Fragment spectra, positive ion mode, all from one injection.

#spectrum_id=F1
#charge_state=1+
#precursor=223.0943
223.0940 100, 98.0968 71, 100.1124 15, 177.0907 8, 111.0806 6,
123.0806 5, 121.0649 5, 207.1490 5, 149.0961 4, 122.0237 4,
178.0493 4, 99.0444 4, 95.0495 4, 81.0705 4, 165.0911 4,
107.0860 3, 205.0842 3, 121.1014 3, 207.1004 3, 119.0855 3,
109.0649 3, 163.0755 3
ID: The ion is C10H16NaO4+. This scan alone may not settle the call. tR 1.5 min.

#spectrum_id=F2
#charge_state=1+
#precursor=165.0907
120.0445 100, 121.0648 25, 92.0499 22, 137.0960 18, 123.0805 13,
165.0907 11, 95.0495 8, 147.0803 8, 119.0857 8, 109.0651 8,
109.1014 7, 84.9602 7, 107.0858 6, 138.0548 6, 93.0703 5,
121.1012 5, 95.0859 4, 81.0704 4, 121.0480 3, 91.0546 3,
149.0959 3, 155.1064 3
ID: Ion C10H13O2+, likely [M+H]+ of C10H12O2; structure open. Much of the strong signal is not assigned to this ion. tR 1.5 min.

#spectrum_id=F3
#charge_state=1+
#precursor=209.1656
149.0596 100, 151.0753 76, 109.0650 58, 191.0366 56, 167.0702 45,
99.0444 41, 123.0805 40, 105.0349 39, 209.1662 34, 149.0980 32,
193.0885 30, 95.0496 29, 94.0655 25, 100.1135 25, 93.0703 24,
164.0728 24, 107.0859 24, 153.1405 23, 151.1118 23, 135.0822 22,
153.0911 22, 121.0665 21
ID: Ion formula probably C12H21N2O+. This scan alone may not settle the call. Much of the strong signal is not assigned to this ion. tR 1.6 min.

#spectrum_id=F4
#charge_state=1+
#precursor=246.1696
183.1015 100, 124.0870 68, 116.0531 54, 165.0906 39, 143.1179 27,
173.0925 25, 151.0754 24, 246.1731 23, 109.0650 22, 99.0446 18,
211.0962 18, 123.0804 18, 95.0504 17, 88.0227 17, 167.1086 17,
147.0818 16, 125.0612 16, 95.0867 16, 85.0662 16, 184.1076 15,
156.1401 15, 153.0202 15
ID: The ion is C12H24NO4+. tR 1.6 min.

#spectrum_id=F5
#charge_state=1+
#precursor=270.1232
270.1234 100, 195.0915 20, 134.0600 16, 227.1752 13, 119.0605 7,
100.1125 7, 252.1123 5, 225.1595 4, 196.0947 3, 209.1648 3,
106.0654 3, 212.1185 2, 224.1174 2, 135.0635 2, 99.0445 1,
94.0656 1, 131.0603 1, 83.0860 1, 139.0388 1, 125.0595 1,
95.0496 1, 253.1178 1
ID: Ion C15H16N3O2+, likely [M+H]+ of C15H15N3O2; structure open. This scan alone may not settle the call. (p = 0.91). tR 1.6 min.
Peak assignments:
  83.0860 = C6H11+
  94.0656 = C6H8N+
  95.0496 = C6H7O+
  99.0445 = C5H7O2+
  106.0654 = C7H8N+
  119.0605 = C7H7N2+
  125.0595 = C7H9O2+
  131.0603 = C8H7N2+
  134.0600 = C8H8NO+
  195.0915 = C13H11N2+ (loss of C2H5NO2)
  212.1185 = C13H14N3+ (loss of C2H2O2)
  224.1174 = C14H14N3+ (loss of CH2O2)
  252.1123 = C15H14N3O+ (loss of H2O)
  270.1234 = C15H16N3O2+ (precursor)

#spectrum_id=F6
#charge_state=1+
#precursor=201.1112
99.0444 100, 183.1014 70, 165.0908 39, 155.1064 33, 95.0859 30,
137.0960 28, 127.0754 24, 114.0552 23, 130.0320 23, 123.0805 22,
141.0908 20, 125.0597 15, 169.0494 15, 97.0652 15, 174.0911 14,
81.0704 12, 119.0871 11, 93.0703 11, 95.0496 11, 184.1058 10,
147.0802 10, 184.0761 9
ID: Ion C10H17O4+, likely [M+H]+ of C10H16O4; structure open. (p = 0.89). tR 1.6 min.
Ranked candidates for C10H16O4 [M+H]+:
  31% 6,9-dioxo-decanoic acid, CC(=O)CCC(=O)CCCCC(=O)O
  69% something else
Peak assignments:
  81.0704 = C6H9+
  93.0703 = C7H9+
  95.0496 = C6H7O+
  95.0859 = C7H11+
  97.0652 = C6H9O+
  99.0444 = C5H7O2+
  123.0805 = C8H11O+ (loss of C2H6O3)
  125.0597 = C7H9O2+ (loss of C3H8O2)
  127.0754 = C7H11O2+ (loss of C3H6O2)
  137.0960 = C9H13O+ (loss of CH2O2 + H2O)
  141.0908 = C8H13O2+ (loss of C2H4O2)
  147.0802 = C10H11O+ (loss of 3 H2O)
  155.1064 = C9H15O2+ (loss of CH2O2)
  165.0908 = C10H13O2+ (loss of 2 H2O)
  183.1014 = C10H15O3+ (loss of H2O)

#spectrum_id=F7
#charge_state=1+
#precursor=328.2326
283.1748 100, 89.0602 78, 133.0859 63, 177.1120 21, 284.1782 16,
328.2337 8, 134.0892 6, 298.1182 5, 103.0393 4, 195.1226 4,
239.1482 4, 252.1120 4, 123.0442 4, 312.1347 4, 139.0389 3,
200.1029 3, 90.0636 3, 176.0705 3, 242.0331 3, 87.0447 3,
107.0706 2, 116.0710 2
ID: Tentatively CCOCCOCCOCCOCCOCCOCCO (C14H30O7, [M+NH4]+). Class: Organooxygen compounds. (p = 0.61). tR 1.7 min.
Ranked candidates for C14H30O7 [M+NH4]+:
  61% CCOCCOCCOCCOCCOCCOCCO
  39% something else
Peak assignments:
  89.0602 = C4H9O2+
  103.0393 = C4H7O3+
  133.0859 = C6H13O3+
  177.1120 = C8H17O4+
  195.1226 = C8H19O5+
  239.1482 = C10H23O6+ (loss of C4H11NO)
  283.1748 = C12H27O7+ (loss of C2H7N)
  328.2337 = C14H34NO7+ (precursor)

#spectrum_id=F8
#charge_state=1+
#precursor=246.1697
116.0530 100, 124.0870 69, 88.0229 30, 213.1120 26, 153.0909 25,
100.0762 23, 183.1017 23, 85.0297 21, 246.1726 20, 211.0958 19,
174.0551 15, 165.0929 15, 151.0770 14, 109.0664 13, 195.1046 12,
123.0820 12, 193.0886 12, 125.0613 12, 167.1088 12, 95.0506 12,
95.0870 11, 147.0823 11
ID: Ion formula probably C12H24NO4+. tR 1.7 min.

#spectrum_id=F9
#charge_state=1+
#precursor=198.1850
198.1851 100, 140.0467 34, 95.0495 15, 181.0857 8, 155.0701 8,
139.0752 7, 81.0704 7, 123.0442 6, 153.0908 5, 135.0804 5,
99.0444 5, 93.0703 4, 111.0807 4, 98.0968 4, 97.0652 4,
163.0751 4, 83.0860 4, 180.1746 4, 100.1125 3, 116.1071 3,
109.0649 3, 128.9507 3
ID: Ion C12H24NO+, likely [M+H]+ of C12H23NO; structure open. tR 1.7 min.

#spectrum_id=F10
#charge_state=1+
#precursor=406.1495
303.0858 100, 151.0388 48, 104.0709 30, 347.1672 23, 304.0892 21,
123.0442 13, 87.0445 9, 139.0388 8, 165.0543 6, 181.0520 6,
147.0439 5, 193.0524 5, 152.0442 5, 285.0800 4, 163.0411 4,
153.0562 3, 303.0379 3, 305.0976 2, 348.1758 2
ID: Ion C20H24NO8+, likely [M+H]+ of C20H23NO8; structure open. (p = 0.75). tR 1.7 min.
Ranked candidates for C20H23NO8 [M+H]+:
  14% O=C(O)CCCNCc1c(O)cc(O)c2c1OC(c1ccc(O)c(O)c1)C(O)C2 (in silico)
  86% something else
Peak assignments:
  87.0445 = C4H7O2+
  104.0709 = C4H10NO2+
  123.0442 = C7H7O2+
  139.0388 = C7H7O3+
  147.0439 = C9H7O2+
  151.0388 = C8H7O3+
  165.0543 = C9H9O3+
  303.0858 = C16H15O6+

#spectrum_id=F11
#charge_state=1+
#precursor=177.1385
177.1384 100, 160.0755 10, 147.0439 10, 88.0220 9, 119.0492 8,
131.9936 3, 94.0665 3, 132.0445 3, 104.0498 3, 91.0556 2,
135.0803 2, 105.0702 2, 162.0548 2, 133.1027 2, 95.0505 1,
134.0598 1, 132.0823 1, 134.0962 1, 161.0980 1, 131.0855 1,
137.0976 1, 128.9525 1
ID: Ion formula probably C11H17N2+. tR 1.7 min.

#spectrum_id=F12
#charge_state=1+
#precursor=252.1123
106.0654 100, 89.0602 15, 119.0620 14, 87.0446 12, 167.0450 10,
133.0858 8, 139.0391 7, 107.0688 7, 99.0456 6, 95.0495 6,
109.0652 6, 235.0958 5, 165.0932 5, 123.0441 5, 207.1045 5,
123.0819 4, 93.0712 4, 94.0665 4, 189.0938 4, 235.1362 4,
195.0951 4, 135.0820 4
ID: Ranked ion formulas (unconfirmed): C15H14N3O+ (score 0.11, explains 29%). Fragments with one fitting formula: 133.0858 C6H13O3+, 109.0652 C7H9O+, 106.0654 C7H8N+, 95.0495 C6H7O+, 89.0602 C4H9O2+, 87.0446 C4H7O2+. tR 1.7 min.

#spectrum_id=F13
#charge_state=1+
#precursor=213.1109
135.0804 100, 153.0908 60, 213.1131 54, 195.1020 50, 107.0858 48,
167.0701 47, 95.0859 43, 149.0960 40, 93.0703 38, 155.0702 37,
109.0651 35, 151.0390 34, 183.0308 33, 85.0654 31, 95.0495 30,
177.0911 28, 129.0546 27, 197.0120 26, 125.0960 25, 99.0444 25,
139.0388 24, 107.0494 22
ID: Ion formula probably C11H17O4+. This scan alone may not settle the call. (p = 0.87). tR 1.7 min.
Peak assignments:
  85.0654 = C5H9O+
  93.0703 = C7H9+
  95.0495 = C6H7O+
  95.0859 = C7H11+
  99.0444 = C5H7O2+
  107.0494 = C7H7O+
  107.0858 = C8H11+
  109.0651 = C7H9O+
  125.0960 = C8H13O+ (loss of C3H4O3)
  129.0546 = C6H9O3+ (loss of C5H8O)
  135.0804 = C9H11O+ (loss of C2H6O3)
  139.0388 = C7H7O3+ (loss of C4H10O)
  149.0960 = C10H13O+ (loss of CH2O2 + H2O)
  151.0390 = C8H7O3+ (loss of C3H10O)
  153.0908 = C9H13O2+ (loss of C2H4O2)
  155.0702 = C8H11O3+ (loss of C3H6O)
  167.0701 = C9H11O3+ (loss of C2H6O)
  177.0911 = C11H13O2+ (loss of 2 H2O)
  195.1020 = C11H15O3+ (loss of H2O)
  213.1131 = C11H17O4+ (precursor)

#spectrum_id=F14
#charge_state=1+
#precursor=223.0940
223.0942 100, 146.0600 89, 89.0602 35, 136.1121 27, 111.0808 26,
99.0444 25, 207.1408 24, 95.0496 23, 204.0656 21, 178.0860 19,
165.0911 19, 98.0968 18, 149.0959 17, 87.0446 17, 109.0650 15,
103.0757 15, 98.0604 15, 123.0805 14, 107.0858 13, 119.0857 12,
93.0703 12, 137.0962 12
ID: Ion C10H16NaO4+, likely [M+Na]+ of C10H16O4; structure open. This scan alone may not settle the call. (p = 0.82). tR 1.8 min.
Peak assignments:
  87.0446 = C4H7O2+
  89.0602 = C4H9O2+
  93.0703 = C7H9+
  95.0496 = C6H7O+
  99.0444 = C5H7O2+
  103.0757 = C5H11O2+
  107.0858 = C8H11+
  109.0650 = C7H9O+
  111.0808 = C7H11O+
  119.0857 = C9H11+
  123.0805 = C8H11O+
  137.0962 = C9H13O+ (loss of CH3NaO3)
  149.0959 = C10H13O+ (loss of H3NaO3)
  165.0911 = C10H13O2+ (loss of H3NaO2)
  223.0942 = C10H16NaO4+ (precursor)

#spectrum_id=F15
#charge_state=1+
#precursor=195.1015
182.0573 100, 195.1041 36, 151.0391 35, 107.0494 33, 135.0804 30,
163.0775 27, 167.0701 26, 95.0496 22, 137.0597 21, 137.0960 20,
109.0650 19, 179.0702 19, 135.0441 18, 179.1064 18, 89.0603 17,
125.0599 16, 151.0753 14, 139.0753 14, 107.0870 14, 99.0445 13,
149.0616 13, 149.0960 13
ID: The ion is C11H15O3+. (p = 1.00). tR 1.8 min.
Peak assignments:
  95.0496 = C6H7O+
  99.0445 = C5H7O2+ (loss of C6H8O)
  107.0494 = C7H7O+ (loss of C4H8O2)
  109.0650 = C7H9O+ (loss of C4H6O2)
  125.0599 = C7H9O2+ (loss of C4H6O)
  135.0441 = C8H7O2+ (loss of C3H8O)
  135.0804 = C9H11O+ (loss of C2H4O2)
  137.0597 = C8H9O2+ (loss of C3H6O)
  137.0960 = C9H13O+ (loss of C2H2O2)
  139.0753 = C8H11O2+ (loss of C3H4O)
  149.0960 = C10H13O+ (loss of CH2O2)
  151.0391 = C8H7O3+ (loss of C3H8)
  151.0753 = C9H11O2+ (loss of C2H4O)
  167.0701 = C9H11O3+ (loss of C2H4)
  179.0702 = C10H11O3+ (loss of CH4)

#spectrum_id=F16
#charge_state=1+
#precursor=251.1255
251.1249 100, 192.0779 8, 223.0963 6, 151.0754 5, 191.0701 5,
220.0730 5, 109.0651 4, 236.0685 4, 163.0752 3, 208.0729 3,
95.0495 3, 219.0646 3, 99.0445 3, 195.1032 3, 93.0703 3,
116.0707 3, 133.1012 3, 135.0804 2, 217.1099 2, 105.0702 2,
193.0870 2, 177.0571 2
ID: Ion C12H20NaO4+, likely [M+Na]+ of C12H20O4; structure open. tR 1.9 min.

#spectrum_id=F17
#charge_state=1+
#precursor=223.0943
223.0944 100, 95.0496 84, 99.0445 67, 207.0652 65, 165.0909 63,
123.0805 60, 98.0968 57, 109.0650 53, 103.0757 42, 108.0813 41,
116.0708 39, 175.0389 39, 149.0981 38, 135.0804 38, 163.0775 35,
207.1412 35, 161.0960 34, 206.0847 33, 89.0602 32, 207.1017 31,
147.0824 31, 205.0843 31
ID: Ion C10H16NaO4+, likely [M+Na]+ of C10H16O4; structure open. This scan alone may not settle the call. (p = 0.81). tR 1.9 min.
Peak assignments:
  89.0602 = C4H9O2+
  95.0496 = C6H7O+
  99.0445 = C5H7O2+
  103.0757 = C5H11O2+
  109.0650 = C7H9O+
  123.0805 = C8H11O+
  135.0804 = C9H11O+ (loss of CH5NaO3)
  165.0909 = C10H13O2+ (loss of H3NaO2)
  205.0843 = C10H14NaO3+ (loss of H2O)
  223.0944 = C10H16NaO4+ (precursor)

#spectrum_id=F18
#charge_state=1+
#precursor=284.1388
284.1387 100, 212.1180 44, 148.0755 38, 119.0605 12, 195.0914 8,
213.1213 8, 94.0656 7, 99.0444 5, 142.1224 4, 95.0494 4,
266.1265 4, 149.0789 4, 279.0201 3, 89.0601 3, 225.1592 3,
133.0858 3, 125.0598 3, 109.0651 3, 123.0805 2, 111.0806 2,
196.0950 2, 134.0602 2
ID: Ion formula probably C16H18N3O2+. (p = 0.65). tR 1.9 min.
Peak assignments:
  94.0656 = C6H8N+
  95.0494 = C6H7O+
  99.0444 = C5H7O2+
  109.0651 = C7H9O+
  111.0806 = C7H11O+
  119.0605 = C7H7N2+
  123.0805 = C8H11O+
  125.0598 = C7H9O2+
  134.0602 = C8H8NO+
  148.0755 = C9H10NO+
  195.0914 = C13H11N2+ (loss of C3H7NO2)
  212.1180 = C13H14N3+ (loss of C3H4O2)
  284.1387 = C16H18N3O2+ (precursor)

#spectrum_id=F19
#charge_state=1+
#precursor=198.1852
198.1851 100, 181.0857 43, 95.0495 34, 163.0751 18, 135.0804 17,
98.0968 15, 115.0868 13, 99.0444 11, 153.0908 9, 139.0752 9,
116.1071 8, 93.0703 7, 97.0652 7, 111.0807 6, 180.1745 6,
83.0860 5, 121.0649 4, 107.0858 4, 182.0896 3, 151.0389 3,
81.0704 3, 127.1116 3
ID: Ion C12H24NO+, likely [M+H]+ of C12H23NO; structure open. tR 1.9 min.

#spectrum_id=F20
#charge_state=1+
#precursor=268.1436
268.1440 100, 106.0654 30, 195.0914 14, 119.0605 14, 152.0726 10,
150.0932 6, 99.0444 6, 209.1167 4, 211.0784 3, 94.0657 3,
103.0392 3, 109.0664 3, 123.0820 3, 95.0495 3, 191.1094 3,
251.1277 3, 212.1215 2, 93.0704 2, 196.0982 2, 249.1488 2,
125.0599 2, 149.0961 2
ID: Ion formula probably C16H18N3O+. (p = 0.58). tR 2.0 min.
Ranked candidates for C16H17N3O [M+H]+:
  15% 1-(3-hydroxyprop-2-enyl)-1,2-diphenylguanidine, NC(=Nc1ccccc1)N(CC=CO)c1ccccc1
  85% something else
Peak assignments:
  93.0704 = C7H9+
  94.0657 = C6H8N+
  95.0495 = C6H7O+
  106.0654 = C7H8N+
  119.0605 = C7H7N2+
  149.0961 = C10H13O+
  195.0914 = C13H11N2+ (loss of C3H7NO)
  268.1440 = C16H18N3O+ (precursor)

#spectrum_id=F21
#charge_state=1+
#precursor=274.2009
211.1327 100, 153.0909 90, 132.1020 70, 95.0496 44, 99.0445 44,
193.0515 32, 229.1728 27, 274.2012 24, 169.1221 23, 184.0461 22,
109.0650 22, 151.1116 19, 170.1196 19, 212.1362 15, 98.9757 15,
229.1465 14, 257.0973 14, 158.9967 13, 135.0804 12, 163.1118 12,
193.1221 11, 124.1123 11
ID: Ion formula probably C14H28NO4+. (p = 0.85). tR 2.0 min.
Peak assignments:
  95.0496 = C6H7O+
  99.0445 = C5H7O2+
  109.0650 = C7H9O+
  135.0804 = C9H11O+
  163.1118 = C11H15O+
  169.1221 = C10H17O2+
  193.1221 = C12H17O2+ (loss of C2H11NO2)
  211.1327 = C12H19O3+ (loss of C2H9NO)
  274.2012 = C14H28NO4+ (precursor)

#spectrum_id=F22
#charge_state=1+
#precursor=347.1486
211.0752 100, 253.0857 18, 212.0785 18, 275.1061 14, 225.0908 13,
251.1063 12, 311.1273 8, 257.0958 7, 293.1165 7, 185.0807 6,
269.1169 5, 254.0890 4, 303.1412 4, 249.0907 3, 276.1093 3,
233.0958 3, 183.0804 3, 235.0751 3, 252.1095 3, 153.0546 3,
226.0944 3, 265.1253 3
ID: Tentatively Oc1ccc2cc1-c1cc(ccc1O)CC(O)C(O)CC(O)C(O)C2 or a related isomer (C19H22O6, [M+H]+). (p = 0.51). tR 2.0 min.
Ranked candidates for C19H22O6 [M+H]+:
  35% Oc1ccc2cc1-c1cc(ccc1O)CC(O)C(O)CC(O)C(O)C2
  11% Oc1ccc2cc1-c1cc(ccc1O)CC(O)C(O)C(O)CC(O)C2
  54% something else
Peak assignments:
  185.0807 = C9H13O4+
  211.0752 = C14H11O2+
  225.0908 = C15H13O2+
  251.1063 = C17H15O2+ (loss of C2H8O4)
  253.0857 = C16H13O3+ (loss of C3H10O3)
  257.0958 = C19H13O+ (loss of H10O5)
  269.1169 = C17H17O3+ (loss of C2H6O3)
  275.1061 = C19H15O2+ (loss of H8O4)
  293.1165 = C19H17O3+ (loss of 3 H2O)
  311.1273 = C19H19O4+ (loss of 2 H2O)

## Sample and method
Source given for the study: Bike
Instrument: Q Exactive
Study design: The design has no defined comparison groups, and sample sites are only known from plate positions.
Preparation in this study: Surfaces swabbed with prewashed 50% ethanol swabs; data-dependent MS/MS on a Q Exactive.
Run details: extract: 50% ethanol swab; material: swab of bike, helmet or lock surface; setting: bike and helmet surfaces
Data set: Wide MS Course Human Habitat Group 1
MassIVE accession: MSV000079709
